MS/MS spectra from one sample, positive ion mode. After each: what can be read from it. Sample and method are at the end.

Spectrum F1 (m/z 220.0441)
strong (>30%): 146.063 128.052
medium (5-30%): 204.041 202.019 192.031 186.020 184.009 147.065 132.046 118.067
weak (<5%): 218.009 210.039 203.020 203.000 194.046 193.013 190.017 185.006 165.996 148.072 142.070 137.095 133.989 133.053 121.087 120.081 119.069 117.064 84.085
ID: Ranked ion formulas (unconfirmed): C8H14NO2S2+ (32% of fragment height). RT = 192 s

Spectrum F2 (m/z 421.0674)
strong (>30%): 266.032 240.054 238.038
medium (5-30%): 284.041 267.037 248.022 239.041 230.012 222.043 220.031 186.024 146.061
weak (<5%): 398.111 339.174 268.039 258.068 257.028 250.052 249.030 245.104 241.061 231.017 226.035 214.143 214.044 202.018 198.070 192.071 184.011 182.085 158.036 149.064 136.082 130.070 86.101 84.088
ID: Ranked ion formulas (unconfirmed): C18H17N2O8S+ (97% of fragment height). RT = 192 s

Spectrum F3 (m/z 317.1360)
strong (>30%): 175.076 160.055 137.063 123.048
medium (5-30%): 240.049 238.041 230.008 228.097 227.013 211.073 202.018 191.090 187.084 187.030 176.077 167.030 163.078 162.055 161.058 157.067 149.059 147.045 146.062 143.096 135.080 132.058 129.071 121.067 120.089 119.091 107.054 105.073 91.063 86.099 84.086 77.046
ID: Tentative composition C18H21O5+. This ion alone may not settle the call. Much of the strong signal is not assigned to this ion. RT = 194 s

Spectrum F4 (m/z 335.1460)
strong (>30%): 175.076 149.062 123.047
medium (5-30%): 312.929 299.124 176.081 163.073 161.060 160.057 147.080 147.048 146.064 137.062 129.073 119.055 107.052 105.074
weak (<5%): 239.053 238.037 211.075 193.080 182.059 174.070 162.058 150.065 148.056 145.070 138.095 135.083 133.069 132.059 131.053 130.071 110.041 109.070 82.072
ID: Likely formula C18H22O6 ([M+H]+, ion C18H23O6+). Much of the strong signal is not assigned to this ion. RT = 194 s

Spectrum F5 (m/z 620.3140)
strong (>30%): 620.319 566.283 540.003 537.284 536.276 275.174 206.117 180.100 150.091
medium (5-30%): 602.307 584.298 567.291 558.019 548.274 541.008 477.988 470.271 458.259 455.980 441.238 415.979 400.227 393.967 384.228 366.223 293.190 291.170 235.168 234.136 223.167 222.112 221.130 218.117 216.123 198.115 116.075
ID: Mass differences fit H2O to 602.307, 2 H2O to 584.298. RT = 195 s

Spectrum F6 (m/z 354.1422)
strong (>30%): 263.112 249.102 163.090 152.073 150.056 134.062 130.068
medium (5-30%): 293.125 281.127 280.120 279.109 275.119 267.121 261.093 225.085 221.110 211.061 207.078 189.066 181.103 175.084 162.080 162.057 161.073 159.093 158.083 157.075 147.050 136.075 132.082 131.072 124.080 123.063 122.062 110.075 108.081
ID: By mass alone: 132.082 C9H10N+, 108.081 C7H10N+. RT = 197 s

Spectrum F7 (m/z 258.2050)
strong (>30%): 240.195 [C14H26NO2+] 222.186 [C14H24NO+]
medium (5-30%): 258.204 252.953 241.200 223.186 194.195 147.118 [C11H15+] 119.093 105.075 95.089 91.057 82.071 81.077
weak (<5%): 256.046 245.982 234.955 220.038 199.085 197.019 194.157 190.054 184.076 183.023 167.087 148.023 146.063 142.065 125.103 119.059 110.063 109.031 107.090 94.075 93.073 79.062
ID: Likely formula C14H27NO3 ([M+H]+, ion C14H28NO3+). RT = 199 s.
Chance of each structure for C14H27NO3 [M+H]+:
CC1NC(CCCCCCCC(=O)O)CCC1O 12%
not listed 88%

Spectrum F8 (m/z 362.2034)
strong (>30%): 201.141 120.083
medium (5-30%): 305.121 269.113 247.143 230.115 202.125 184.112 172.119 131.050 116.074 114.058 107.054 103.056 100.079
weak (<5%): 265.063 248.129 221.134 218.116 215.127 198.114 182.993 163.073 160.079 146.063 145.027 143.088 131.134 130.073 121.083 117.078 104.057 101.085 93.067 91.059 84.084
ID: Tentative composition C19H28N3O4+. A better scan would help confirm this. Much of the strong signal is not assigned to this ion. RT = 200 s

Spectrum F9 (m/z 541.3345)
strong (>30%): 541.331 313.174 [C15H25N2O5+] 279.169 [C15H23N2O3+] 265.155 [C14H21N2O3+] 218.102 [C9H16NO5+] 191.072 [C14H9N+•] 187.144 [C9H19N2O2+]
medium (5-30%): 458.218 377.255 [C20H33N4O3+] 351.275 [C19H35N4O2+] 331.187 [C18H25N3O3+•] 323.158 303.167 [C12H23N4O5+] 296.168 295.164 [C15H23N2O4+] 293.148 [C15H21N2O4+] 279.131 269.151 [C13H21N2O4+] 267.164 [C18H21NO+•] 261.122 [C14H17N2O3+] 251.137 [C8H19N4O5+] 248.127 247.146 [C14H19N2O2+] 236.111 231.116 [C18H15+] 221.127 212.128 [C11H18NO3+] 211.147 200.095 [C12H12N2O+•] 192.070 [C13H8N2+•] 188.143 [C13H18N+] 184.061 [C8H10NO4+] 169.136 166.089 138.061 112.115
ID: Tentative composition C30H45N4O5+. A better scan would help confirm this. RT = 202 s

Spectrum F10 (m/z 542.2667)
strong (>30%): 313.174 295.163 279.168 265.154 [C14H21N2O3+] 251.139 [C13H19N2O3+] 218.103 [C9H16NO5+] 200.092 [C9H14NO4+] 191.070 [C11H11O3+] 187.145 [C9H19N2O2+]
medium (5-30%): 377.254 [C19H37O7+] 332.188 [C19H26NO4+] 331.185 [C15H27N2O6+] 319.199 293.151 [C15H21N2O4+] 279.132 269.148 267.169 [C14H23N2O3+] 261.120 253.155 [C13H21N2O3+] 248.131 [C17H16N2+•] 236.106 [C16H14NO+] 231.115 221.132 [C17H17+] 212.125 [C6H18N3O5+] 211.144 [C11H19N2O2+] 184.063 [C11H8N2O+•] 182.081 [C9H12NO3+] 169.134 [C9H17N2O+] 166.089 166.054 [C11H6N2+•] 156.067 [C7H10NO3+] 152.078 138.058 129.141 112.117 86.102
ID: Likely formula C25H39N3O10 ([M+H]+, ion C25H40N3O10+). RT = 203 s.
Chance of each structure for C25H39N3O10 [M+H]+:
CC(C)CC(NC(=O)C(NCC(=O)C(O)C(O)C(O)CO)C(C)O)C(=O)NC(Cc1ccccc1)C(=O)O (in silico) 11%
CCC(C)C(NC(=O)C(NCC(=O)C(O)C(O)C(O)CO)C(C)O)C(=O)NC(Cc1ccccc1)C(=O)O (in silico) 7%
not listed 82%

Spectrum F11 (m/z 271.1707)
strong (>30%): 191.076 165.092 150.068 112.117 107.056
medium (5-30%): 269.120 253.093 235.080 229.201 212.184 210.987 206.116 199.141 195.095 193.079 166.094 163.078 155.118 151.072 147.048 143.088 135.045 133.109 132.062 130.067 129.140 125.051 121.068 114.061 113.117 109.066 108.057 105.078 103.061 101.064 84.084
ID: By mass alone: 129.140 C7H17N2+, 109.066 C7H9O+. RT = 203 s

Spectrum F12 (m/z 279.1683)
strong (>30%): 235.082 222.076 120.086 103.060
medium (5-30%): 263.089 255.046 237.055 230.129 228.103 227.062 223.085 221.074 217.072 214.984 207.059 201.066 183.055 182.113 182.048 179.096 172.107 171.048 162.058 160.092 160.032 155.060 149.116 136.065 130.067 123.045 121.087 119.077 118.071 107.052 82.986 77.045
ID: Tentative composition C15H23N2O3+. Much of the strong signal is not assigned to this ion. RT = 204 s

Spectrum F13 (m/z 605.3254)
strong (>30%): 244.130 [C10H18N3O4+] 187.145 [C9H19N2O2+]
medium (5-30%): 605.321 551.296 [C29H39N6O5+] 550.295 [C29H38N6O5+•] 521.286 520.282 442.268 425.242 391.200 [C19H27N4O5+] 384.225 [C17H30N5O5+] 366.209 [C23H28NO3+] 313.180 296.160 [C14H22N3O4+] 289.196 [C22H25+] 275.172 [C11H23N4O4+] 253.154 [C13H21N2O3+] 245.133 227.101 220.131 218.102 216.125 215.138 [C10H19N2O3+] 206.118 [C12H16NO2+] 197.125 [C5H17N4O4+] 166.089 150.095 147.075 136.078 130.053 120.084
weak (<5%): 587.309 454.267 293.157 [C9H21N6O5+] 213.125 [C10H17N2O3+] 111.049
ID: Likely formula C29H44N6O8 ([M+H]+, ion C29H45N6O8+). A better scan would help confirm this. RT = 207 s

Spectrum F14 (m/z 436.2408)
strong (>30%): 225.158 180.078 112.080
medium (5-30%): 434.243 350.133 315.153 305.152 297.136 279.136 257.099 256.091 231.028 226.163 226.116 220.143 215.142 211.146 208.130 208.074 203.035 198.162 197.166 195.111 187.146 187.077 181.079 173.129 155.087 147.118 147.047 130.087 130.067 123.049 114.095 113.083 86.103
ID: By mass alone: 155.087 C12H11+, 147.118 C11H15+, 130.087 C6H12NO2+. RT = 208 s

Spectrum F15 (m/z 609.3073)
strong (>30%): 293.150 [C15H21N2O4+] 283.165 [C14H23N2O4+] 265.155 [C14H21N2O3+] 263.137 116.076
medium (5-30%): 591.306 [C29H43N4O9+] 441.214 [C22H33O9+] 440.217 412.217 [C17H34NO10+] 329.171 [C15H25N2O6+] 325.069 311.155 301.173 [C9H25N4O7+] 301.116 294.151 284.170 281.147 [C9H21N4O6+] 279.133 [C14H19N2O4+] 266.159 264.142 257.111 253.152 252.123 [C13H18NO4+] 249.121 [C8H17N4O5+] 244.059 239.140 [C12H19N2O3+] 236.119 [C15H14N3+] 221.125 [C7H17N4O4+] 212.141 206.105 159.076 [C6H11N2O3+] 156.081 [C11H10N+] 136.082 121.088 120.083 86.102
ID: Tentative composition C29H45N4O10+. RT = 209 s

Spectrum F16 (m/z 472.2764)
strong (>30%): 236.127 [C13H18NO3+] 206.120 [C12H16NO2+]
medium (5-30%): 472.273 455.249 307.201 [C17H27N2O3+] 306.214 294.214 277.190 [C16H25N2O2+] 276.211 237.135 [C13H19NO3+•] 235.144 [C13H19N2O2+] 220.131 [C8H18N3O4+] 207.120 206.079 [C6H12N3O5+] 205.133 [C12H17N2O+] 179.071 [C10H11O3+] 138.063 137.062 136.080 133.067 107.050 [C7H7O+]
weak (<5%): 303.134 262.082 [C12H12N3O4+] 255.130 253.151 223.111 216.102 [C13H14NO2+] 185.125 181.100 178.091 178.064 159.093 149.064 132.087 101.083 84.052
ID: Tentative composition C26H38N3O5+. RT = 210 s.
Chance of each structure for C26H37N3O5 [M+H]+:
COc1cc(CCC(=O)NCCCN(CCCCN)C(=O)CCc2ccc(O)cc2)ccc1O (in silico) 7%
COc1cc(CCC(=O)NCCCCNCCCNC(=O)CCc2ccc(O)cc2)ccc1O (in silico) 3%
not listed 90%

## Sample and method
Organism: Mus musculus
Acquired on: maXis 4G
Extract: methanol-water (7:3)
Material: feces
Time: time point 1
Treatment: glycocholic acid gavage
Study: Bile acids gavage experiment
